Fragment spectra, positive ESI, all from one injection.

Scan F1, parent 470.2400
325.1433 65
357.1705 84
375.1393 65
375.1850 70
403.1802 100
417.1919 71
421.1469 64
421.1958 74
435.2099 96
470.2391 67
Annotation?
The ion is C23H36NO9+. Eluted at 443 s.

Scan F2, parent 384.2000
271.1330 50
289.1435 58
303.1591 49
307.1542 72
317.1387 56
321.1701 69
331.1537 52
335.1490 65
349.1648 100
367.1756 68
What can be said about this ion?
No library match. Formula: undetermined. Eluted at 443 s.

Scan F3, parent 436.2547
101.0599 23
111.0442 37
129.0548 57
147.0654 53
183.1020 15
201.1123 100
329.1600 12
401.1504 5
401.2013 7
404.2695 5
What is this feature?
Likely (AA-BD)2 linear, O=C(O)CCCCC(=O)OCCCCOC(=O)CCCCC(=O)OCCCCO (C20H34O9, [M+NH4]+). (p = 0.80). Eluted at 444 s.
Candidates for C20H34O9 [M+NH4]+, with the chance of each: (AA-BD)2 linear, O=C(O)CCCCC(=O)OCCCCOC(=O)CCCCC(=O)OCCCCO: 0.80; none of these: 0.20
Annotated peaks: 101.0599: C5H9O2+; 111.0442: C6H7O2+; 129.0548: C6H9O3+; 147.0654: C6H11O4+; 183.1020: C10H15O3+; 201.1123: C10H17O4+

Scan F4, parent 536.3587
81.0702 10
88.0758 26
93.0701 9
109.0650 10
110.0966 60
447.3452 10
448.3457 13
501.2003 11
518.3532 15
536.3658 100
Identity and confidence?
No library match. Ranked ion formulas (unconfirmed): C30H50NO7+ (75% of fragment height). If C30H50NO7+: assigned ions: 110.0966 C7H12N+, 109.0650 C7H9O+, 93.0701 C7H9+, 88.0758 C4H10NO+, 81.0702 C6H9+. Eluted at 444 s.

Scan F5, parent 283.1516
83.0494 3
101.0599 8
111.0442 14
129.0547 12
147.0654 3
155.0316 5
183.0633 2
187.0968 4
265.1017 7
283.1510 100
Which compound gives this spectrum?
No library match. Ranked ion formulas (unconfirmed): C13H24NaO5+ (71% of fragment height). Small ions: 147.0654 C6H11O4+, 129.0547 C6H9O3+, 101.0599 C5H9O2+, 83.0494 C5H7O+. Eluted at 445 s.

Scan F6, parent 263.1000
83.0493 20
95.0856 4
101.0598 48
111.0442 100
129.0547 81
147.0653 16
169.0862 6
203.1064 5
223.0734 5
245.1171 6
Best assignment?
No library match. Formula: undetermined. Small ions: 169.0862 C9H13O3+, 147.0653 C6H11O4+, 129.0547 C6H9O3+, 111.0442 C6H7O2+, 101.0598 C5H9O2+, 83.0493 C5H7O+. Eluted at 446 s.

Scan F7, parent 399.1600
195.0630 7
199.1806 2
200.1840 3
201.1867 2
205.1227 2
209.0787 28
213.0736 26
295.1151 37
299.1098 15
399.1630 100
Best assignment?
Ion formula probably C17H28NaO9+. (p = 0.79). Eluted at 450 s.
Annotated peaks: 195.0630: C8H12NaO4+; 205.1227: C13H17O2+; 209.0787: C9H14NaO4+; 213.0736: C8H14NaO5+; 295.1151: C13H20NaO6+; 299.1098: C12H20NaO7+; 399.1630: precursor

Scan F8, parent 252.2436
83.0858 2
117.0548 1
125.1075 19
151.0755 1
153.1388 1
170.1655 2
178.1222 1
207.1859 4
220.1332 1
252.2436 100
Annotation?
Tentatively 2,3-dicyclohexyl-1,1-dimethylguanidine, CN(C)C(=NC1CCCCC1)NC1CCCCC1 (C15H29N3, [M+H]+). (p = 0.51). Eluted at 451 s.
Candidates for C15H29N3 [M+H]+, with the chance of each: 2,3-dicyclohexyl-1,1-dimethylguanidine, CN(C)C(=NC1CCCCC1)NC1CCCCC1: 0.51; none of these: 0.49
Annotated peaks: 83.0858: C6H11+; 125.1075: C7H13N2+; 153.1388: C9H17N2+ (C6H13N lost); 170.1655: C9H20N3+ (C6H10 lost); 207.1859: C13H23N2+ (C2H7N lost); 252.2436: precursor

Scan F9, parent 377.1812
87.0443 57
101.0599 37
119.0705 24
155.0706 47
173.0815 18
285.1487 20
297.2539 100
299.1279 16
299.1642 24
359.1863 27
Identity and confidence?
C17H29O9+; most likely C17H28O9 as [M+H]+. No structure assigned. A better scan would help confirm this. (p = 0.93). Eluted at 451 s.
Annotated peaks: 87.0443: C4H7O2+; 101.0599: C5H9O2+; 119.0705: C5H11O3+; 155.0706: C8H11O3+; 173.0815: C8H13O4+

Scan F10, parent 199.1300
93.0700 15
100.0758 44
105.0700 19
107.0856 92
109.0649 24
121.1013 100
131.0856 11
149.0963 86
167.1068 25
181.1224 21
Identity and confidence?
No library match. Formula: undetermined. Eluted at 453 s.

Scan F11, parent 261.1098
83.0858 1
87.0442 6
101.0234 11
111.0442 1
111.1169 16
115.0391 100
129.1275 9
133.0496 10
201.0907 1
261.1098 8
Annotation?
C13H18NaO4+; most likely C13H18O4 as [M+Na]+. No structure assigned. A better scan would help confirm this. (p = 0.84). Eluted at 455 s.
Annotated peaks: 87.0442: C4H7O2+; 101.0234: C4H5O3+; 111.1169: C8H15+; 115.0391: C5H7O3+; 133.0496: C5H9O4+; 261.1098: precursor

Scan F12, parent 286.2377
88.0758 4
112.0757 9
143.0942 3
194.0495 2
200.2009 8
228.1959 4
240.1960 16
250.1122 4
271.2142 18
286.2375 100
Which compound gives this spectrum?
Ion formula probably C16H32NO3+. (p = 0.75). Eluted at 456 s.
Annotated peaks: 88.0758: C4H10NO+; 112.0757: C6H10NO+; 200.2009: C12H26NO+ (C4H6O2 lost); 228.1959: C13H26NO2+ (C3H6O lost); 240.1960: C14H26NO2+ (C2H6O lost); 286.2375: precursor

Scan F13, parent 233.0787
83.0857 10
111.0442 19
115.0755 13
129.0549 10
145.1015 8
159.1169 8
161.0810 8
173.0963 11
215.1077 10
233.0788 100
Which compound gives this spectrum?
C11H14NaO4+; most likely C11H14O4 as [M+Na]+. No structure assigned. A better scan would help confirm this. (p = 0.75). Eluted at 456 s.
Annotated peaks: 83.0857: C6H11+; 111.0442: C6H7O2+; 115.0755: C6H11O2+; 129.0549: C6H9O3+; 161.0810: C7H13O4+ (C4HNa lost); 233.0788: precursor

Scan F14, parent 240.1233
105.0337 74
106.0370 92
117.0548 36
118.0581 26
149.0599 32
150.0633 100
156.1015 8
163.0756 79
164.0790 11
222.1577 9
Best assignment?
C12H18NO4+; most likely C12H14O4 as [M+NH4]+. No structure assigned. Eluted at 456 s.

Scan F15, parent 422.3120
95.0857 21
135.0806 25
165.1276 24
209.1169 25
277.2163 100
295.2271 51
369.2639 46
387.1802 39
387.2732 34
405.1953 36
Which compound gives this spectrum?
A weak lead: MG 18:1;O3, C21H40O7, [M+NH4]+. (p = 0.54). Eluted at 459 s.
Annotated peaks: 95.0857: C7H11+; 135.0806: C9H11O+; 165.1276: C11H17O+; 209.1169: C12H17O3+; 277.2163: C18H29O2+; 295.2271: C18H31O3+; 369.2639: C21H37O5+ (2 H2O + NH3 lost)

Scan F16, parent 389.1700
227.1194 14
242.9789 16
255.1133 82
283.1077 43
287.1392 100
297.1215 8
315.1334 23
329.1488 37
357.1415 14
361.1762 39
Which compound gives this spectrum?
C20H25N2O6+; most likely C20H24N2O6 as [M+H]+. No structure assigned. (p = 0.90). Eluted at 461 s.
Annotated peaks: 255.1133: C15H15N2O2+; 283.1077: C16H15N2O3+; 287.1392: C16H19N2O3+; 315.1334: C17H19N2O4+ (C3H6O2 lost); 361.1762: C19H25N2O5+ (CO lost)

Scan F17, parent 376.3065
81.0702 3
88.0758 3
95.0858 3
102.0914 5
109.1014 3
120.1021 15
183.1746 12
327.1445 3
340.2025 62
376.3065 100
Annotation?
The ion is C20H42NO5+. A better scan would help confirm this. Eluted at 462 s.

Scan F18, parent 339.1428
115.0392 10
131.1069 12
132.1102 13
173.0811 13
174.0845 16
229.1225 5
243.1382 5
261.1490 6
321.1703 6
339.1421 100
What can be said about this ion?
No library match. Formula: undetermined. Small ions: 173.0811 C8H13O4+, 131.1069 C7H15O2+, 115.0392 C5H7O3+. Eluted at 463 s.

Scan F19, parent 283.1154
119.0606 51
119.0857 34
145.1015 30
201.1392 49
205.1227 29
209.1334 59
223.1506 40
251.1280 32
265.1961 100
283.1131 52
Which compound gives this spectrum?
The ion is C12H20NaO6+. Another ion of the same compound would help confirm this. Eluted at 463 s.

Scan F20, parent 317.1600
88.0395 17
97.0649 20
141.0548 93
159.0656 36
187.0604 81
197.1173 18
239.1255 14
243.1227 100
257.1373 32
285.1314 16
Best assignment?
C15H25O7+; most likely C15H24O7 as [M+H]+. No structure assigned. (p = 0.89). Eluted at 464 s.
Annotated peaks: 97.0649: C6H9O+; 141.0548: C7H9O3+; 159.0656: C7H11O4+; 187.0604: C8H11O5+; 197.1173: C11H17O3+; 243.1227: C12H19O5+ (C3H6O2 lost)

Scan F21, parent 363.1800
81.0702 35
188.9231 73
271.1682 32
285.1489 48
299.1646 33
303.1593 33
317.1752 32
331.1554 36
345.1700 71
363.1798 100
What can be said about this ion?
C20H27O6+; most likely C20H26O6 as [M+H]+. No structure assigned. (p = 0.85). Eluted at 464 s.
Annotated peaks: 81.0702: C6H9+; 285.1489: C18H21O3+ (C2H6O3 lost); 299.1646: C19H23O3+ (CH2O2 + H2O lost); 303.1593: C18H23O4+ (C2H4O2 lost); 317.1752: C19H25O4+ (CH2O2 lost); 345.1700: C20H25O5+ (H2O lost); 363.1798: precursor

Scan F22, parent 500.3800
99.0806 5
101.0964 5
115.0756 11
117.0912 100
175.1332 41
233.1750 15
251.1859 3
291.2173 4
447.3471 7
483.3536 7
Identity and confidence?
Likely PPG (8), CC(O)COC(C)COC(C)COC(C)COC(C)COC(C)COC(C)COC(C)CO (C24H50O9, [M+NH4]+). (p = 0.75). Eluted at 465 s.
Candidates for C24H50O9 [M+NH4]+, with the chance of each: PPG (8), CC(O)COC(C)COC(C)COC(C)COC(C)COC(C)COC(C)COC(C)CO: 0.75; OCCCOCCCOCCCOCCCOCCCOCCCOCCCOCCCO: 0.05; CC(O)COC(C)COC(C)COC(C)COCC(C)OCC(C)OCC(C)OCC(C)O: 0.04; none of these: 0.16
Annotated peaks: 99.0806: C6H11O+; 101.0964: C6H13O+; 115.0756: C6H11O2+; 117.0912: C6H13O2+; 175.1332: C9H19O3+; 233.1750: C12H25O4+; 483.3536: C24H51O9+ (NH3 lost)

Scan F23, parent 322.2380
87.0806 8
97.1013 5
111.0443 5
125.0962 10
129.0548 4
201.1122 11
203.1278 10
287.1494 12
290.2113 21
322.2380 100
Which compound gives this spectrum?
C19H32NO3+; most likely C19H31NO3 as [M+H]+. No structure assigned. (p = 0.83). Eluted at 465 s.
Annotated peaks: 87.0806: C5H11O+; 97.1013: C7H13+; 111.0443: C6H7O2+; 125.0962: C8H13O+; 129.0548: C6H9O3+; 290.2113: C18H28NO2+ (CH4O lost); 322.2380: precursor

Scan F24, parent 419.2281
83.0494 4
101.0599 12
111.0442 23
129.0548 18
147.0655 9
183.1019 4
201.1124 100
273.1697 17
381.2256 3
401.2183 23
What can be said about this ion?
[M+H]+ of C20H34O9; probably (AA-BD)2 linear, O=C(O)CCCCC(=O)OCCCCOC(=O)CCCCC(=O)OCCCCO or a near isomer. (p = 0.73). Eluted at 466 s.
Candidates for C20H34O9 [M+H]+, with the chance of each: (AA-BD)2 linear, O=C(O)CCCCC(=O)OCCCCOC(=O)CCCCC(=O)OCCCCO: 0.18; none of these: 0.82
Annotated peaks: 101.0599: C5H9O2+; 111.0442: C6H7O2+; 129.0548: C6H9O3+; 147.0655: C6H11O4+; 201.1124: C10H17O4+; 273.1697: C14H25O5+; 401.2183: C20H33O8+ (H2O lost)

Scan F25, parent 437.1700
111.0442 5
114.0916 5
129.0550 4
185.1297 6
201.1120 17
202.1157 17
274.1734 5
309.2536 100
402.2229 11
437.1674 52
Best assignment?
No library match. Formula: undetermined. Small ions: 114.0916 C6H12NO+, 111.0442 C6H7O2+. Eluted at 467 s.

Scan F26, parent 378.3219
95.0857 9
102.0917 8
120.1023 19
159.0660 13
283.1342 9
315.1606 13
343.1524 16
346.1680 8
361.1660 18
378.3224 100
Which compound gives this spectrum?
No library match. Formula: undetermined. Small ions: 120.1023 C5H14NO2+, 102.0917 C5H12NO+, 95.0857 C7H11+. Eluted at 467 s.

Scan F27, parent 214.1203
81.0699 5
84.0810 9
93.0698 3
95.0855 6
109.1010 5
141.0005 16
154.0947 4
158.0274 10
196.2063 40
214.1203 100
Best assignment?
The ion is C12H17NNaO+. Another ion of the same compound would help confirm this. Eluted at 469 s.

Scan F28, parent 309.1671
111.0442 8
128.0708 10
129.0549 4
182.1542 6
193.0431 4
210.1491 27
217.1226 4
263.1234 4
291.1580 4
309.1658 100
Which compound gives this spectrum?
Ion formula probably C15H26NaO5+. Another ion of the same compound would help confirm this. Eluted at 469 s.

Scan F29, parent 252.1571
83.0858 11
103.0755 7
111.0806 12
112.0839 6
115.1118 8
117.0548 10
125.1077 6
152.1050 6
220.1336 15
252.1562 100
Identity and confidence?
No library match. Formula: undetermined. Small ions: 117.0548 C5H9O3+, 115.1118 C7H15O+, 111.0806 C7H11O+, 103.0755 C5H11O2+, 83.0858 C6H11+. Eluted at 470 s.

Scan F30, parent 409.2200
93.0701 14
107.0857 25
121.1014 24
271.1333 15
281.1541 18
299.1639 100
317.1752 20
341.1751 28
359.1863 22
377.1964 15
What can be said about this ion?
Ion formula probably C20H34NaO7+. Another ion of the same compound would help confirm this. (p = 0.57). Eluted at 471 s.
Annotated peaks: 93.0701: C7H9+; 107.0857: C8H11+; 121.1014: C9H13+; 271.1333: C17H19O3+; 281.1541: C19H21O2+; 299.1639: C19H23O3+; 317.1752: C19H25O4+ (CH9NaO3 lost)

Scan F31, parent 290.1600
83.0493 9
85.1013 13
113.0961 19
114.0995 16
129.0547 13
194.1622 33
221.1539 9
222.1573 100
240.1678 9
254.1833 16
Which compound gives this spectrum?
The ion is C13H24NO6+. A better scan would help confirm this. Some main peaks are unassigned, so the spectrum may be mixed. Eluted at 478 s.

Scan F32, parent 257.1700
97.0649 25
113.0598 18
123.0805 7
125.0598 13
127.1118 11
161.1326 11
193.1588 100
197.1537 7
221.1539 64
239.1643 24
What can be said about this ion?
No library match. Formula: undetermined. Small ions: 127.1118 C8H15O+, 123.0805 C8H11O+, 97.0649 C6H9O+. Eluted at 478 s.

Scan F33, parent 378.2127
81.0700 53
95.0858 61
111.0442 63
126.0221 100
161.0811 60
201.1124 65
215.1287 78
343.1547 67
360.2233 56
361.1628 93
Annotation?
The ion is C17H32NO8+. A better scan would help confirm this. (p = 0.98). Eluted at 479 s.
Annotated peaks: 81.0700: C6H9+; 95.0858: C7H11+; 111.0442: C6H7O2+; 161.0811: C7H13O4+; 201.1124: C10H17O4+; 215.1287: C11H19O4+

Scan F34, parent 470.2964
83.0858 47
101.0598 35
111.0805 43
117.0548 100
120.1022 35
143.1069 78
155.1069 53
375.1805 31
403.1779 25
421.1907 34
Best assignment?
The ion is C21H44NO10+. A better scan would help confirm this. (p = 0.97). Eluted at 479 s.
Annotated peaks: 83.0858: C6H11+; 101.0598: C5H9O2+; 111.0805: C7H11O+; 117.0548: C5H9O3+; 143.1069: C8H15O2+; 155.1069: C9H15O2+

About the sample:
Source given for the study: environmental samples
Acquired on: Q Exactive
Extract: solid-phase extraction (PPL)
Setting: coral reef, Moorea
Material: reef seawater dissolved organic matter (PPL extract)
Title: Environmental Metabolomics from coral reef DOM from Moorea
